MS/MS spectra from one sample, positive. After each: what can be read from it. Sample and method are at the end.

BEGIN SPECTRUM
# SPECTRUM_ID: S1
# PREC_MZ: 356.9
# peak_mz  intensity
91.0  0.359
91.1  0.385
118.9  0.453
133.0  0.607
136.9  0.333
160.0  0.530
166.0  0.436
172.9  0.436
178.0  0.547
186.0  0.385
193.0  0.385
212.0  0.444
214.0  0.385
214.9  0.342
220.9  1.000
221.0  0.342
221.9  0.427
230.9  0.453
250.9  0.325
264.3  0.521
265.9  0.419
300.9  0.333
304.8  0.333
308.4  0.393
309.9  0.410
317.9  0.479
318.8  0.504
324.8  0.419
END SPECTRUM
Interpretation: Likely inorganic or metal-containing ion. (p = 0.65). tR 13.3 min.

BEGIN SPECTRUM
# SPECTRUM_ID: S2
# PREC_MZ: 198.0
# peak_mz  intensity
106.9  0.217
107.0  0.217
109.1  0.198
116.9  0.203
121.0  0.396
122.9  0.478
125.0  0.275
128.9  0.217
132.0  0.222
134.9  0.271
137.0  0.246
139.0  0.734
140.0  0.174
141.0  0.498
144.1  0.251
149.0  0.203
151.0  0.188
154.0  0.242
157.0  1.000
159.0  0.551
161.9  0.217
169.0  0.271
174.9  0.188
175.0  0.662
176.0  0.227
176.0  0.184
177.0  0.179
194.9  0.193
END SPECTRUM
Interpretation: Likely inorganic or metal-containing ion. (p = 0.65). tR 13.6 min.

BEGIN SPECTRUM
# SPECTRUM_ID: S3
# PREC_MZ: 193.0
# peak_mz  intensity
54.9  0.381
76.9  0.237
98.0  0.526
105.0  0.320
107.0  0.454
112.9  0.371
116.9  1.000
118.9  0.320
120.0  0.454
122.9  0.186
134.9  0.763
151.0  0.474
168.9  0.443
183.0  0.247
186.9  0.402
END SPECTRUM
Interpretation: Likely inorganic or metal-containing ion. (p = 0.65). tR 14.0 min.

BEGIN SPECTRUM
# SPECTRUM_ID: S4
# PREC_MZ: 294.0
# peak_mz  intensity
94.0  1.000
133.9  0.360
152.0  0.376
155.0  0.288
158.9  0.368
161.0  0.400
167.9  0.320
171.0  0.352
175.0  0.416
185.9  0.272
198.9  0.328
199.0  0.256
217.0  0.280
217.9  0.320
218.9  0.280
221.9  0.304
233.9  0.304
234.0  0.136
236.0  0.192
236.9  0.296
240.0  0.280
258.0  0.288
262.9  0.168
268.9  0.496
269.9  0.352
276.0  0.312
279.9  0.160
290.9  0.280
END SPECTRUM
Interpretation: Likely inorganic or metal-containing ion. (p = 0.65). tR 14.0 min.

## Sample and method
Species named by the depositors: Bryozoan and Tunicates
Acquired on: maXis
Study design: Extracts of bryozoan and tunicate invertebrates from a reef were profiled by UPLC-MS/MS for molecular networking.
Preparation in this study: Invertebrate extracts analysed by UPLC-MS/MS on a maXis instrument.
Material: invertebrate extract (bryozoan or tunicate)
Method: UPLC-MS/MS, maXis
Title: Moorea Reef Invertebrate Interactions UPLC MS/MS
